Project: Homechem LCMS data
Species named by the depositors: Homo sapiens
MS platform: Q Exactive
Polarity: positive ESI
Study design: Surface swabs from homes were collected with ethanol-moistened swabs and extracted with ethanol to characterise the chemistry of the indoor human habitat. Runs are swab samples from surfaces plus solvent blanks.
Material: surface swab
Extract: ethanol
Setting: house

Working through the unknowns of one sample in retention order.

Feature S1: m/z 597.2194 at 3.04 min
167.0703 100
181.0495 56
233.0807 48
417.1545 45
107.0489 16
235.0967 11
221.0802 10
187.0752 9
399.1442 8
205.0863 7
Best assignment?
Assigned ions: 233.0807 C13H13O4+, 181.0495 C9H9O4+, 167.0703 C9H11O3+. [M+H]+ of C28H36O14; a weak lead is COc1cc(C(=O)C2COC(c3cc(OC)c(OC4OC(CO)C(O)C(O)C4O)c(OC)c3)C2CO)cc(OC)c1O or something close to it. Class: Lignan glycosides. Estimated probability 0.51.

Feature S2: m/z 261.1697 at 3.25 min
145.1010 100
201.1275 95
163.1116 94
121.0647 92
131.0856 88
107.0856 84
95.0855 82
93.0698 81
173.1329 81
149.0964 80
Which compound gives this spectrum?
Fragments: 163.1116 C11H15O+, 145.1010 C11H13+, 131.0856 C10H11+, 121.0647 C8H9O+, 107.0856 C8H11+, 95.0855 C7H11+. Tentative composition C13H25O5+. Estimated probability 0.76.

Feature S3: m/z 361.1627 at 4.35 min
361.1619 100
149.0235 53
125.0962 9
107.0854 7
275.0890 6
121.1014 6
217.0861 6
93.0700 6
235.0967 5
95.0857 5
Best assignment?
Tentative composition C18H26NaO6+. Estimated probability 0.63.

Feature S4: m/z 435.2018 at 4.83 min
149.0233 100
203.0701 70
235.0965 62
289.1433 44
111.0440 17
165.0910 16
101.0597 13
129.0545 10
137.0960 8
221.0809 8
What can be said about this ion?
Tentative composition C23H31O8+. A better scan would help confirm this. Estimated probability 0.69.

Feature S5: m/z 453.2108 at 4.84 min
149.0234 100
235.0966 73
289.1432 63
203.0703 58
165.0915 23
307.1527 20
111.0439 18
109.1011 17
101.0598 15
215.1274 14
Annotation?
Tentative composition C23H33O9+. This ion alone may not settle the call. Estimated probability 0.67.

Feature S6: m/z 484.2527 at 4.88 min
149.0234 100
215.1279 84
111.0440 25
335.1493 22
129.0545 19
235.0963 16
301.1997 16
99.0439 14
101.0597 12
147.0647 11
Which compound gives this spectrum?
Assigned ions: 335.1493 C18H23O6+, 215.1279 C11H19O4+, 149.0234 C8H5O3+, 111.0440 C6H7O2+. Tentative composition C24H38NO9+. Estimated probability 0.59.

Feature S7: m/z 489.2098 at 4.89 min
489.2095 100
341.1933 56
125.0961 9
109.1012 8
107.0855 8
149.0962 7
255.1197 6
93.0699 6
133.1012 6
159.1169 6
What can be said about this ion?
Peaks explained: 341.1933 C16H30NaO6+, 149.0962 C10H13O+, 109.1012 C8H13+, 107.0855 C8H11+. C24H34NaO9+; most likely C24H34O9 as [M+Na]+. No structure assigned. Estimated probability 0.83.

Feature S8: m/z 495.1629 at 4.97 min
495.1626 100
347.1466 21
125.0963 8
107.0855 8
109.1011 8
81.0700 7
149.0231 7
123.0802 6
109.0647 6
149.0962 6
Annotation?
Tentative composition C25H28NaO9+. Estimated probability 0.54.
